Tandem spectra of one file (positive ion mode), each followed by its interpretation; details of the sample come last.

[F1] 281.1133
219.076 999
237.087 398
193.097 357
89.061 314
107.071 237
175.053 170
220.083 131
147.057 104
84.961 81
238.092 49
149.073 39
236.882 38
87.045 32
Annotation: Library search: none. Ranked ion formulas (unconfirmed): C13H17N2O5+ (score 0.35, explains 64%). By mass alone: 107.071 C4H11O3+, 89.061 C4H9O2+. Often a marker: 89.061 (polyethylene glycol unit); isomers are possible. Eluted at 1.8 min.

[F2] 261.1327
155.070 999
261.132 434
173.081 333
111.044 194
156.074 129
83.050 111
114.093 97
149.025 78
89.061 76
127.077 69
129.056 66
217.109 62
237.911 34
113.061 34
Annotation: Likely magnesium adduct ion: MgC12H19N3O2+. Eluted at 1.8 min.

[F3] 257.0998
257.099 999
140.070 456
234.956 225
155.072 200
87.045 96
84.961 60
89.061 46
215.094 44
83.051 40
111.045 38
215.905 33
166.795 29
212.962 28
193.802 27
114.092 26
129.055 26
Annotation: Ion formula probably C10H18NaO6+. This ion alone may not settle the call. Eluted at 1.7 min.

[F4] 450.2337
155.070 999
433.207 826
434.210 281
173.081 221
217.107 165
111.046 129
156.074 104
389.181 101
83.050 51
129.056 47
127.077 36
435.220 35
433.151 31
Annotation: Likely 1,4,7,14,17,20-hexaoxacyclohexacosane-8,13,21,26-tetrone, O=C1CCCCC(=O)OCCOCCOC(=O)CCCCC(=O)OCCOCCO1 (C20H32O10, [M+NH4]+). Eluted at 1.6 min.
Ranked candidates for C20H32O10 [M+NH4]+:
  1,4,7,14,17,20-hexaoxacyclohexacosane-8,13,21,26-tetrone, O=C1CCCCC(=O)OCCOCCOC(=O)CCCCC(=O)OCCOCCO1 0.74
  something else 0.26
Fragment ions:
  433.207 C20H33O10+ loss of NH3
  389.181 C18H29O9+ loss of C2H7NO
  217.107 C10H17O5+
  173.081 C8H13O4+
  129.056 C6H9O3+
  111.046 C6H7O2+
  83.050 C5H7O+

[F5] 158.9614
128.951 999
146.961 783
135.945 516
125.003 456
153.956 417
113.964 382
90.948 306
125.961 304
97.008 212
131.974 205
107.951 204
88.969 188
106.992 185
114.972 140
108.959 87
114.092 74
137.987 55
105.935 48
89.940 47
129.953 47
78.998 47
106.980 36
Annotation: Likely inorganic or metal-containing ion. Eluted at 1.7 min.

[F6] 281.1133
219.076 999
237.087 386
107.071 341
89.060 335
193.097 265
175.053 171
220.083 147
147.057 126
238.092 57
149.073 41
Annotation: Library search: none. No formula scored well. By mass alone: 107.071 C4H11O3+, 89.060 C4H9O2+. Often a marker: 89.060 (polyethylene glycol unit); isomers are possible. Eluted at 1.7 min.

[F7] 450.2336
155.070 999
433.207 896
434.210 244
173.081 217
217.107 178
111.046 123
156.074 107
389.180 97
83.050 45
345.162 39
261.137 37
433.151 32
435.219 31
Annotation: Likely 1,4,7,14,17,20-hexaoxacyclohexacosane-8,13,21,26-tetrone, O=C1CCCCC(=O)OCCOCCOC(=O)CCCCC(=O)OCCOCCO1 (C20H32O10, [M+NH4]+). Class: Carboxylic acids and derivatives. Eluted at 1.7 min.
Ranked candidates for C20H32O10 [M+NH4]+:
  1,4,7,14,17,20-hexaoxacyclohexacosane-8,13,21,26-tetrone, O=C1CCCCC(=O)OCCOCCOC(=O)CCCCC(=O)OCCOCCO1 0.74
  something else 0.26
Fragment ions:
  433.207 C20H33O10+ loss of NH3
  217.107 C10H17O5+
  173.081 C8H13O4+
  111.046 C6H7O2+
  83.050 C5H7O+

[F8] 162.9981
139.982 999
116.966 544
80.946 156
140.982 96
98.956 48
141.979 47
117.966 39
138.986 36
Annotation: Likely inorganic or metal-containing ion. Eluted at 1.7 min.

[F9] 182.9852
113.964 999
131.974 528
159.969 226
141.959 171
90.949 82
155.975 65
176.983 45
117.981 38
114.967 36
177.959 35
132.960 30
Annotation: Likely inorganic or metal-containing ion. Eluted at 1.8 min.

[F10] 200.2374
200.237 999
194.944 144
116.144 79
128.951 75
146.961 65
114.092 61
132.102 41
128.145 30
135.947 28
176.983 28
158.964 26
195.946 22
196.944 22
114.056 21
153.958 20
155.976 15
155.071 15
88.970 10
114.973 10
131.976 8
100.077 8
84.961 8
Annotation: Ion formula probably C13H30N+. This scan alone may not settle the call. Eluted at 1.7 min.

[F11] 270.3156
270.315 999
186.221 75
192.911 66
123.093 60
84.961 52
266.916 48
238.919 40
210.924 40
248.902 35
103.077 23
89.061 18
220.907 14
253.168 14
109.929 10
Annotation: Ion formula probably C18H40N+. This scan alone may not settle the call. Eluted at 1.7 min.

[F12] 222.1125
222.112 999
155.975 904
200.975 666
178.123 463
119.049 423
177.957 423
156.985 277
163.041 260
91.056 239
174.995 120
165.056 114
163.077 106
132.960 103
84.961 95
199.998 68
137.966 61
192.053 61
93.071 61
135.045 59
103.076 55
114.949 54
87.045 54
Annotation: Composition C12H16NO3+; not identified further. This scan alone may not settle the call. Much of the strong signal is not assigned to this ion. Eluted at 1.7 min.

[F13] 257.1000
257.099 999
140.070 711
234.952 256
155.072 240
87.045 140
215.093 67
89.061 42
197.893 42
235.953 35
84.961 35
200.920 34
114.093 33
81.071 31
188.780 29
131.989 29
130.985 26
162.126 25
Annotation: Ion formula probably C10H18NaO6+. This ion alone may not settle the call. Eluted at 1.6 min.

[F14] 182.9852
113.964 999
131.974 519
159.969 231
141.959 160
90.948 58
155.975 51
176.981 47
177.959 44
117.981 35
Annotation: Likely inorganic or metal-containing ion. Eluted at 1.7 min.

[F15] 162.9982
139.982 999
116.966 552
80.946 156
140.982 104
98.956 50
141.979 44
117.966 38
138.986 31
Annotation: Likely inorganic or metal-containing ion. Eluted at 1.6 min.

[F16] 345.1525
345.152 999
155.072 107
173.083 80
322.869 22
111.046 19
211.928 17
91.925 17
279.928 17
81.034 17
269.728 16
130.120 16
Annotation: Ion formula probably C14H26NaO8+. This ion alone may not settle the call. Eluted at 1.7 min.

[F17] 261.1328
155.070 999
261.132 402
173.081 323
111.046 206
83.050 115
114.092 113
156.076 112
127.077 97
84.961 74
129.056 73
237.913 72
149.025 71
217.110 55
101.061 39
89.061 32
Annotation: Likely magnesium adduct ion: MgC12H19N3O2+. Eluted at 1.7 min.

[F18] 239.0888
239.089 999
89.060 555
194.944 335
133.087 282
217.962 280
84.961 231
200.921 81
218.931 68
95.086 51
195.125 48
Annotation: Composition C10H16NaO5+; not identified further. This ion alone may not settle the call. Eluted at 1.7 min.

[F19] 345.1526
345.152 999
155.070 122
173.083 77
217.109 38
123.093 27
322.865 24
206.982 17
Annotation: Ion formula probably C14H26NaO8+. This ion alone may not settle the call. Eluted at 1.8 min.
Fragment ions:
  345.152 precursor
  217.109 C10H17O5+

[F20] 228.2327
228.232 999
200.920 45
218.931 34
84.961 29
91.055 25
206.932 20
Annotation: Ion formula probably C14H30NO+. This scan alone may not settle the call. Eluted at 1.7 min.

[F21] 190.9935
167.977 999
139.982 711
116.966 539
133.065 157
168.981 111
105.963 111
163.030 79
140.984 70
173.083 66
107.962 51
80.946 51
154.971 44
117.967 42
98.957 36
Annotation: Likely inorganic or metal-containing ion. Eluted at 1.7 min.

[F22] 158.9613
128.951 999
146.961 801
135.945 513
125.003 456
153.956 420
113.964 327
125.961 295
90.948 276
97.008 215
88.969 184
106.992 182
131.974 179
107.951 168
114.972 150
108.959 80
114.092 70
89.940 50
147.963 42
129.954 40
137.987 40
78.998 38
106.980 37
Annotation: Likely inorganic or metal-containing ion. Eluted at 1.7 min.

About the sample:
Mass spectrometer: Q Exactive
Preparation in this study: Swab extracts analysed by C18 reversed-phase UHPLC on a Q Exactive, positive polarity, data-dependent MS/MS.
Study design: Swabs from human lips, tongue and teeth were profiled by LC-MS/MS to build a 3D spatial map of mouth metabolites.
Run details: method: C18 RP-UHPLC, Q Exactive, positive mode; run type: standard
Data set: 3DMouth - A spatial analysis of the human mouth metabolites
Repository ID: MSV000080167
